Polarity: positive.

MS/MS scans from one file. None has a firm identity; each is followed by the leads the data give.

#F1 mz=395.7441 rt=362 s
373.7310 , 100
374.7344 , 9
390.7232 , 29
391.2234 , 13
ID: Likely inorganic or metal-containing ion.

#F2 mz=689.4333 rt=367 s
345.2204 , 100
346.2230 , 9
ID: The ion is C34H57N8O7+. A better scan would help confirm this.
Annotated peaks: 345.2204 C9H29N8O6+

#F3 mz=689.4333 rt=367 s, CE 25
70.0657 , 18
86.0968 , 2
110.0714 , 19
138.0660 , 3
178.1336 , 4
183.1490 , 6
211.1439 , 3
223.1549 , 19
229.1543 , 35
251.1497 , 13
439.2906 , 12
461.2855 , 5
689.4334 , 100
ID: [M+H]+ of C34H56N8O7; a weak lead is CC(C)CC(NC(=O)C1CCCN1C(=O)C(CC(C)C)NC(=O)C1CCCN1C(=O)C(CC(C)C)NC(=O)C(N)Cc1cnc[nH]1)C(=O)O or something close to it.
Possible structures for C34H56N8O7 [M+H]+ (probability): CC(C)CC(NC(=O)C1CCCN1C(=O)C(CC(C)C)NC(=O)C1CCCN1C(=O)C(CC(C)C)NC(=O)C(N)Cc1cnc[nH]1)C(=O)O: 31%; CC(C)CC(N)C(=O)NC(Cc1cnc[nH]1)C(=O)NC(CC(C)C)C(=O)N1CCCC1C(=O)NC(CC(C)C)C(=O)N1CCCC1C(=O)O: 4%; not listed: 65%
Annotated peaks: 70.0657 C4H8N+; 86.0968 C5H12N+; 110.0714 C5H8N3+; 138.0660 C6H8N3O+; 178.1336 C10H16N3+; 183.1490 C10H19N2O+; 211.1439 C11H19N2O2+; 229.1543 C11H21N2O3+; 461.2855 C20H39N5O7+•; 689.4334 C34H57N8O7+ (precursor)

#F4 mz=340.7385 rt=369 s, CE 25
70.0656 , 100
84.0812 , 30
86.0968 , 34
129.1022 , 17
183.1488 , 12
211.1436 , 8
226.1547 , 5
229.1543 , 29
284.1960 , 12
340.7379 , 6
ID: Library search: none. Formula: undetermined. Fragments with one fitting formula: 129.1022 C6H13N2O+, 86.0968 C5H12N+, 84.0812 C5H10N+. Commonly read as 86.0968 (leucine or isoleucine immonium), 84.0812 (lysine or pipecolate immonium), though other structures fit.

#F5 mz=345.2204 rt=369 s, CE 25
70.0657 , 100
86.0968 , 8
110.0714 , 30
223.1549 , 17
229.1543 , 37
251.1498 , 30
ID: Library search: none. Formula: undetermined. Fragments with one fitting formula: 110.0714 C5H8N3+, 86.0968 C5H12N+. Commonly read as 110.0714 (histidine immonium), though other structures fit.

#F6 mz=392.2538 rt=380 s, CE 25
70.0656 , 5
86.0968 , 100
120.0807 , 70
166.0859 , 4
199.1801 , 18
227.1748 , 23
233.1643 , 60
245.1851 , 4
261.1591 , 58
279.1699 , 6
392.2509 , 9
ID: [M+H]+ of C21H33N3O4; a weak lead is Leu-Ile-Phe, CCC(C)C(NC(=O)C(N)CC(C)C)C(=O)NC(Cc1ccccc1)C(=O)O or something close to it. Class: Polypeptides.
Possible structures for C21H33N3O4 [M+H]+ (probability): Leu-Leu-Phe, CC(C)CC(N)C(=O)NC(CC(C)C)C(=O)NC(Cc1ccccc1)C(=O)O: 14%; Ile-Leu-Phe, CCC(C)C(N)C(=O)NC(CC(C)C)C(=O)NC(Cc1ccccc1)C(=O)O: 5%; Ile-Ile-Phe, CCC(C)C(N)C(=O)NC(C(=O)NC(Cc1ccccc1)C(=O)O)C(C)CC: 4%; Leu-Ile-Phe, CCC(C)C(NC(=O)C(N)CC(C)C)C(=O)NC(Cc1ccccc1)C(=O)O: 3%; not listed: 74%
Annotated peaks: 70.0656 C4H8N+; 86.0968 C5H12N+; 120.0807 C8H10N+; 166.0859 C9H12NO2+; 199.1801 C11H23N2O+; 227.1748 C12H23N2O2+; 233.1643 C14H21N2O+; 245.1851 C12H25N2O3+; 261.1591 C15H21N2O2+; 279.1699 C15H23N2O3+; 392.2509 C21H34N3O4+ (precursor)

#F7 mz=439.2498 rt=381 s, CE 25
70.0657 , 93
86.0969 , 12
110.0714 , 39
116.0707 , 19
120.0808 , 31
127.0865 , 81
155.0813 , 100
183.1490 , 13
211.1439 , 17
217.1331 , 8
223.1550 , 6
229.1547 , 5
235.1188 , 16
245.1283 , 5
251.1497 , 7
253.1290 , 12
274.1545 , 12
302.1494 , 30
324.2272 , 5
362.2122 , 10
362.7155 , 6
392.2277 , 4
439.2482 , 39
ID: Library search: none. Formula: undetermined. Fragments with one fitting formula: 155.0813 C7H11N2O2+, 127.0865 C6H11N2O+, 120.0808 C8H10N+, 116.0707 C5H10NO2+, 110.0714 C5H8N3+, 86.0969 C5H12N+. Commonly read as 120.0808 (phenylalanine immonium), 110.0714 (histidine immonium), though other structures fit.

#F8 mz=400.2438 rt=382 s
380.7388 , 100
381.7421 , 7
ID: The ion is C19H34N3O6+. A better scan would help confirm this. Much of the strong signal is not assigned to this ion.

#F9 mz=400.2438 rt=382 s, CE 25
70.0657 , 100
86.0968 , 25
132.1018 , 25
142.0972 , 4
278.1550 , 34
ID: Likely formula C19H33N3O6 ([M+H]+, ion C19H34N3O6+).
Annotated peaks: 70.0657 C4H8N+; 86.0968 C5H12N+; 132.1018 C6H14NO2+; 142.0972 C6H12N3O+

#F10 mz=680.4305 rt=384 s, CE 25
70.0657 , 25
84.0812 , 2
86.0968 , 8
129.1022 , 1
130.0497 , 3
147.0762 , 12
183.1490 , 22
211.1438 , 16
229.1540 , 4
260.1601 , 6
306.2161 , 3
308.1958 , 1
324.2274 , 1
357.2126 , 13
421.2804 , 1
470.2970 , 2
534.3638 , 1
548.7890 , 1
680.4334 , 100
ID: Ion formula probably C33H58N7O8+. Another ion of the same compound would help confirm this.
Annotated peaks: 70.0657 C4H8N+; 84.0812 C5H10N+; 86.0968 C5H12N+; 129.1022 C6H13N2O+; 130.0497 C5H8NO3+; 147.0762 C5H11N2O3+; 183.1490 C10H19N2O+; 211.1438 C11H19N2O2+; 229.1540 C11H21N2O3+; 260.1601 C11H22N3O4+; 306.2161 C15H26N6O+•; 324.2274 C17H30N3O3+; 357.2126 C16H29N4O5+; 470.2970 C22H40N5O6+; 534.3638 C28H48N5O5+; 680.4334 C33H58N7O8+ (precursor)

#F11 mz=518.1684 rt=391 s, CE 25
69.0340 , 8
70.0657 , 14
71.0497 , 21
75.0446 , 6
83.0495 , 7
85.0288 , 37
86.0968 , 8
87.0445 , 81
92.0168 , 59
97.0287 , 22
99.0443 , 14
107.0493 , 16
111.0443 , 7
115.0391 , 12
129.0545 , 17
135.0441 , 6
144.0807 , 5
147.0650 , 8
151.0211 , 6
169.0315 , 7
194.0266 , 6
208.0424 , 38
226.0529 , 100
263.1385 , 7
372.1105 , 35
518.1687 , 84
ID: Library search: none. Candidate ion formulas, none certain: C22H32NO11S+, score 0.89. Top candidate: [M+H]+ of C22H31NO11S. Assuming C22H32NO11S+: assigned ions: 372.1105 C16H22NO7S+, 226.0529 C10H12NO3S+, 208.0424 C10H10NO2S+, 194.0266 C9H8NO2S+, 169.0315 C8H9O2S+, 151.0211 C8H7OS+, 147.0650 C6H11O4+, 144.0807 C10H10N+, 135.0441 C8H7O2+, 129.0545 C6H9O3+, 115.0391 C5H7O3+, 111.0443 C6H7O2+, 107.0493 C7H7O+, 99.0443 C5H7O2+, 97.0287 C5H5O2+, 92.0168 C2H6NOS+, 87.0445 C4H7O2+, 86.0968 C5H12N+, 85.0288 C4H5O2+, 83.0495 C5H7O+, 75.0446 C3H7O2+, 71.0497 C4H7O+, 70.0657 C4H8N+, 69.0340 C4H5O+. Neutral losses: C6H10O4 to 372.1105.

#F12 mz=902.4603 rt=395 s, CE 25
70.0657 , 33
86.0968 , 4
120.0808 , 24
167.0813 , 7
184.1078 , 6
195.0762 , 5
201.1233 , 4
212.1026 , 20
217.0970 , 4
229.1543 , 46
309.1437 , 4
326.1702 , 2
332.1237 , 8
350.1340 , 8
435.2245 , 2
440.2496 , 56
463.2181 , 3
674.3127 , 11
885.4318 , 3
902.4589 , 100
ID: [M+H]+ of C42H63N9O13; a weak lead is CCC(C)C(NC(=O)C1CCCN1C(=O)C(CC(N)=O)NC(=O)C1CCCN1C(=O)C(NC(=O)C(CC(=O)O)NC(=O)C(CO)NC(=O)C(N)Cc1ccccc1)C(C)CC)C(=O)O or something close to it. Class: Peptidomimetics.
Possible structures for C42H63N9O13 [M+H]+ (probability): CCC(C)C(NC(=O)C1CCCN1C(=O)C(CC(N)=O)NC(=O)C1CCCN1C(=O)C(NC(=O)C(CC(=O)O)NC(=O)C(CO)NC(=O)C(N)Cc1ccccc1)C(C)CC)C(=O)O: 28%; CCC(C)C(NC(=O)C(CC(=O)O)NC(=O)C(CO)NC(=O)C(N)Cc1ccccc1)C(=O)N1CCCC1C(=O)NC(CC(N)=O)C(=O)N1CCCC1C(=O)NC(CC(C)C)C(=O)O (in silico): 3%; not listed: 69%
Annotated peaks: 70.0657 C4H8N+; 86.0968 C5H12N+; 120.0808 C8H10N+; 167.0813 C8H11N2O2+; 184.1078 C8H14N3O2+; 195.0762 C9H11N2O3+; 201.1233 C9H17N2O3+; 212.1026 C9H14N3O3+; 217.0970 C12H13N2O2+; 229.1543 C11H21N2O3+; 309.1437 C15H21N2O5+; 332.1237 C16H18N3O5+; 350.1340 C16H20N3O6+; 902.4589 C42H64N9O13+ (precursor)

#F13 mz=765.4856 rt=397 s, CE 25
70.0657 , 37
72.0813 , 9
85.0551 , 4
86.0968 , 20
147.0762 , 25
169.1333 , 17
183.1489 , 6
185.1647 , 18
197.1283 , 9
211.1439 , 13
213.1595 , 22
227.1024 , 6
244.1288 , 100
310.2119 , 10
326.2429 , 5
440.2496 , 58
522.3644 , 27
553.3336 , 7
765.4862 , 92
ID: Likely formula C37H64N8O9 ([M+H]+, ion C37H65N8O9+).
Annotated peaks: 70.0657 C4H8N+; 72.0813 C4H10N+; 86.0968 C5H12N+; 147.0762 C5H11N2O3+; 169.1333 C9H17N2O+; 183.1489 C10H19N2O+; 185.1647 C10H21N2O+; 197.1283 C10H17N2O2+; 211.1439 C11H19N2O2+; 213.1595 C11H21N2O2+; 227.1024 C10H15N2O4+; 244.1288 C10H18N3O4+; 310.2119 C16H28N3O3+; 440.2496 C20H34N5O6+; 553.3336 C26H45N6O7+; 765.4862 C37H65N8O9+ (precursor)

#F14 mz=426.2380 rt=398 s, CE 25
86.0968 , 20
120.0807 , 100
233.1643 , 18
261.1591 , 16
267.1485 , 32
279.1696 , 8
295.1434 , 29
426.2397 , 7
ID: [M+H]+ of C24H31N3O4; a weak lead is Leu-Phe-Phe, CC(C)CC(N)C(=O)NC(Cc1ccccc1)C(=O)NC(Cc1ccccc1)C(=O)O or something close to it. Class: Polypeptides.
Possible structures for C24H31N3O4 [M+H]+ (probability): Phe-Leu-Phe, CC(C)CC(NC(=O)C(N)Cc1ccccc1)C(=O)NC(Cc1ccccc1)C(=O)O: 25%; Leu-Phe-Phe, CC(C)CC(N)C(=O)NC(Cc1ccccc1)C(=O)NC(Cc1ccccc1)C(=O)O: 14%; Phe-Phe-Leu, CC(C)CC(NC(=O)C(Cc1ccccc1)NC(=O)C(N)Cc1ccccc1)C(=O)O: 4%; Phe-Ile-Phe, CCC(C)C(NC(=O)C(N)Cc1ccccc1)C(=O)NC(Cc1ccccc1)C(=O)O: 3%; not listed: 54%
Annotated peaks: 86.0968 C5H12N+; 120.0807 C8H10N+; 233.1643 C14H21N2O+; 261.1591 C15H21N2O2+; 267.1485 C17H19N2O+; 279.1696 C15H23N2O3+; 295.1434 C18H19N2O2+; 426.2397 C24H32N3O4+ (precursor)

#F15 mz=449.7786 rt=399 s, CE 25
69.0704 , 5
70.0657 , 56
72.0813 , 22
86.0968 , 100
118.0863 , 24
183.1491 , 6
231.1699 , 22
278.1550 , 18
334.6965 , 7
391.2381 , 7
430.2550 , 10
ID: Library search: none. Formula: undetermined. Fragments with one fitting formula: 118.0863 C5H12NO2+, 86.0968 C5H12N+, 72.0813 C4H10N+. Commonly read as 86.0968 (leucine or isoleucine immonium), though other structures fit.

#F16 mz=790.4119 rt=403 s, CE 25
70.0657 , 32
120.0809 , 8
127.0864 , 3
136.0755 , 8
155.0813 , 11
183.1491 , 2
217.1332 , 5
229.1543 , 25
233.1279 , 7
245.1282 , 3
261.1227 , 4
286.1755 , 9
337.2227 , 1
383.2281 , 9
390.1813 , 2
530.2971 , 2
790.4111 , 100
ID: [M+H]+ of C41H55N7O9; a weak lead is CCC(C)C(NC(=O)C1CCCN1C(=O)CNC(=O)C1CCCN1C(=O)C(Cc1ccccc1)NC(=O)C1CCCN1C(=O)C(N)Cc1ccc(O)cc1)C(=O)O or something close to it.
Possible structures for C41H55N7O9 [M+H]+ (probability): CCC(C)C(NC(=O)C1CCCN1C(=O)CNC(=O)C1CCCN1C(=O)C(Cc1ccccc1)NC(=O)C1CCCN1C(=O)C(N)Cc1ccc(O)cc1)C(=O)O: 70%; CC(C)CC(NC(=O)C1CCCN1C(=O)CNC(=O)C1CCCN1C(=O)C(Cc1ccccc1)NC(=O)C1CCCN1C(=O)C(N)Cc1ccc(O)cc1)C(=O)O (in silico): 3%; not listed: 27%
Annotated peaks: 70.0657 C4H8N+; 120.0809 C8H10N+; 127.0864 C6H11N2O+; 136.0755 C8H10NO+; 155.0813 C7H11N2O2+; 183.1491 C10H19N2O+; 217.1332 C13H17N2O+; 229.1543 C11H21N2O3+; 233.1279 C13H17N2O2+; 245.1282 C14H17N2O2+; 261.1227 C14H17N2O3+; 286.1755 C13H24N3O4+; 390.1813 C23H24N3O3+; 530.2971 C27H40N5O6+; 790.4111 C41H56N7O9+ (precursor)

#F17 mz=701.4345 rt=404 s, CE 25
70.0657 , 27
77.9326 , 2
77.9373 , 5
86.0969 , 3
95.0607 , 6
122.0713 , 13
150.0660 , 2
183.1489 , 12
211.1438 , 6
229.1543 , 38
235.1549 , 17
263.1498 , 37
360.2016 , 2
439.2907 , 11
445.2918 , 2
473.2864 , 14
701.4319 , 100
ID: Likely formula C35H56N8O7 ([M+H]+, ion C35H57N8O7+).
Annotated peaks: 70.0657 C4H8N+; 86.0969 C5H12N+; 95.0607 C5H7N2+; 122.0713 C6H8N3+; 150.0660 C7H8N3O+; 183.1489 C10H19N2O+; 211.1438 C11H19N2O2+; 229.1543 C11H21N2O3+; 360.2016 C17H30NO7+; 439.2907 C22H39N4O5+; 473.2864 C24H37N6O4+; 701.4319 C35H57N8O7+ (precursor)

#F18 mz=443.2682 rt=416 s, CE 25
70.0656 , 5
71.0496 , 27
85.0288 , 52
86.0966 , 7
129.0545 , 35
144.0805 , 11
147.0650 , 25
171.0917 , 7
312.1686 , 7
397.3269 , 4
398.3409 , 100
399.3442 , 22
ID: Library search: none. Formula: undetermined. Fragments with one fitting formula: 171.0917 C11H11N2+, 147.0650 C6H11O4+, 144.0805 C10H10N+, 129.0545 C6H9O3+, 86.0966 C5H12N+, 85.0288 C4H5O2+, 71.0496 C4H7O+.

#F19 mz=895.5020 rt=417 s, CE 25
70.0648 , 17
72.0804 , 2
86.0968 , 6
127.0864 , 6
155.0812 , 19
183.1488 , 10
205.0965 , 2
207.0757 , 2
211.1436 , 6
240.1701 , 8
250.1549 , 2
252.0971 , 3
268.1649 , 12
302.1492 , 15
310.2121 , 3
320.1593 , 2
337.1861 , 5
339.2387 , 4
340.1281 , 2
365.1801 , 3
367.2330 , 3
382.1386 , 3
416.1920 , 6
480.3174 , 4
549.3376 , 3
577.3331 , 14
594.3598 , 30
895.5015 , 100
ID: [M+H]+ of C44H66N10O10; a weak lead is CCC(C)C(NC(=O)C1CCCN1C(=O)CN)C(=O)NC(C(=O)NC(CC(C)C)C(=O)NC(CC(N)=O)C(=O)N1CCCC1C(=O)NC(Cc1c[nH]c2ccccc12)C(=O)O)C(C)C or something close to it.
Annotated peaks: 70.0648 C4H8N+; 72.0804 C4H10N+; 86.0968 C5H12N+; 127.0864 C6H11N2O+; 155.0812 C7H11N2O2+; 183.1488 C10H19N2O+; 205.0965 C11H13N2O2+; 207.0757 C10H11N2O3+; 211.1436 C11H19N2O2+; 240.1701 C12H22N3O2+; 250.1549 C13H20N3O2+; 252.0971 C11H14N3O4+; 268.1649 C13H22N3O3+; 302.1492 C16H20N3O3+; 310.2121 C16H28N3O3+; 337.1861 C15H29O8+; 367.2330 C17H35O8+; 382.1386 C18H18N6O4+•; 895.5015 C44H67N10O10+ (precursor)
